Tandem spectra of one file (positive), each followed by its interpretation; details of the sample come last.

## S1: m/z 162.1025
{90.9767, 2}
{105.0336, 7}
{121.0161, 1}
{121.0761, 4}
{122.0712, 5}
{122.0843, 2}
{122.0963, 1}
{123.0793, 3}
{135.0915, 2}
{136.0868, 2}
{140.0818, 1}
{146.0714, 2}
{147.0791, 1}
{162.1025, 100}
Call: The ion is C9H12N3+. (p = 0.96). Eluted at 2.8 min.
Peak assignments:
m/z 121.0761 C7H9N2+
m/z 122.0712 C6H8N3+
m/z 122.0843 C7H10N2+•
m/z 122.0963 C8H12N+
m/z 123.0793 C6H9N3+•
m/z 135.0915 C8H11N2+
m/z 136.0868 C7H10N3+
m/z 146.0714 C8H8N3+
m/z 147.0791 C8H9N3+•
m/z 162.1025 C9H12N3+ precursor

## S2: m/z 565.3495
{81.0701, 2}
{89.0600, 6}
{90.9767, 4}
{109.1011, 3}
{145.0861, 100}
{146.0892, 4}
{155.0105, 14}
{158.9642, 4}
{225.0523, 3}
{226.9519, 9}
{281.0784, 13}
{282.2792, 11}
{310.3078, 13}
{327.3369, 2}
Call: Best ion formula, uncertain: C28H54O9P+. Eluted at 2.2 min.
Peak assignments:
m/z 89.0600 C4H9O2+
m/z 145.0861 C7H13O3+
m/z 155.0105 C3H8O5P+
m/z 281.0784 C10H18O7P+

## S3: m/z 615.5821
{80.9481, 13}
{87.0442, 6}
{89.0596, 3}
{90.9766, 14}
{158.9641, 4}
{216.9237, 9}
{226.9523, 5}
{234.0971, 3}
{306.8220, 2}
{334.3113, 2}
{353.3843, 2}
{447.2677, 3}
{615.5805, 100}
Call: Likely inorganic or metal-containing ion. (p = 0.80). Eluted at 2.9 min.

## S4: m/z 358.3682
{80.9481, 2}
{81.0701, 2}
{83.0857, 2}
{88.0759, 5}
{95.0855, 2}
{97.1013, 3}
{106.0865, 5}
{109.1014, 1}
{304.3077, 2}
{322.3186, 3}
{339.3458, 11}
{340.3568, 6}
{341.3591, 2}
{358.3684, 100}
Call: Best ion formula, uncertain: C22H48NO2+. (p = 0.86). Eluted at 2.6 min.
Chance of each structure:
behenic-acid, CCCCCCCCCCCCCCCCCCCCCC(=O)O as [M+NH4]+ 26%
2-(dimethylamino)-3,7,11,15-tetramethylhexadecane-1,3-diol, CC(C)CCCC(C)CCCC(C)CCCC(C)(O)C(CO)N(C)C as [M+H]+ 5%
none of these 69%
Peak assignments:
m/z 81.0701 C6H9+
m/z 83.0857 C6H11+
m/z 88.0759 C4H10NO+
m/z 95.0855 C7H11+
m/z 97.1013 C7H13+
m/z 106.0865 C4H12NO2+
m/z 109.1014 C8H13+
m/z 340.3568 C22H46NO+
m/z 358.3684 C22H48NO2+ precursor

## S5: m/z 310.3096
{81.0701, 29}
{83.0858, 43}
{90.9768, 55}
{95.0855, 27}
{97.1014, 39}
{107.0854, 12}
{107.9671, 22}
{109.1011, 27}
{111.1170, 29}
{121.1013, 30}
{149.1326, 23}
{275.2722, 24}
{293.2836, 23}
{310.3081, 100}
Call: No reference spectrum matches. No formula scored well. Precursor loses NH3 to 293.2836, H2O + NH3 to 275.2722. By mass alone: 111.1170 C8H15+, 109.1011 C8H13+, 107.0854 C8H11+, 97.1014 C7H13+, 95.0855 C7H11+, 83.0858 C6H11+, 81.0701 C6H9+. Eluted at 2.4 min.

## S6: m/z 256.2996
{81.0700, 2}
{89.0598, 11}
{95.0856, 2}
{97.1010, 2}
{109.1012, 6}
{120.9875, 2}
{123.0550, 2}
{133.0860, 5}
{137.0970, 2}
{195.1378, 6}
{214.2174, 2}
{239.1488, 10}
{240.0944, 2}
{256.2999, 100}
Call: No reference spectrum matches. No formula scored well. Eluted at 2.3 min.

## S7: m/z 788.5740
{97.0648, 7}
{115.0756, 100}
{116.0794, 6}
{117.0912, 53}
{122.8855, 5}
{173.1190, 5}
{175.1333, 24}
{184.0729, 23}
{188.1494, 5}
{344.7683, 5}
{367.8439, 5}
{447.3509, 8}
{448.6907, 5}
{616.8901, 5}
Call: Best ion formula, uncertain: C39H82NO14+. (p = 0.65). Eluted at 2.3 min.
Chance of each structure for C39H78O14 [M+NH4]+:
CC(O)COC(C)COC(C)COC(C)COC(C)COC(C)COC(C)COC(C)COC(C)COC(C)COC(C)COC(C)COCC1CO1 (in silico) 16%
none of these 84%
Peak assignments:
m/z 97.0648 C6H9O+
m/z 115.0756 C6H11O2+
m/z 117.0912 C6H13O2+
m/z 175.1333 C9H19O3+
m/z 184.0729 C9H12O4+•

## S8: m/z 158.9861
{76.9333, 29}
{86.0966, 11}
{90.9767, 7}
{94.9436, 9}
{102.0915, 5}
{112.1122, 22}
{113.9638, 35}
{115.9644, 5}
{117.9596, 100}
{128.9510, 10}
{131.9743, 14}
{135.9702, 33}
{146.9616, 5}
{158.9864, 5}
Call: Likely chromium adduct ion: CrC2H7N2O3+. (p = 0.63). Eluted at 3.0 min.

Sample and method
Acquired on: Q Exactive
Run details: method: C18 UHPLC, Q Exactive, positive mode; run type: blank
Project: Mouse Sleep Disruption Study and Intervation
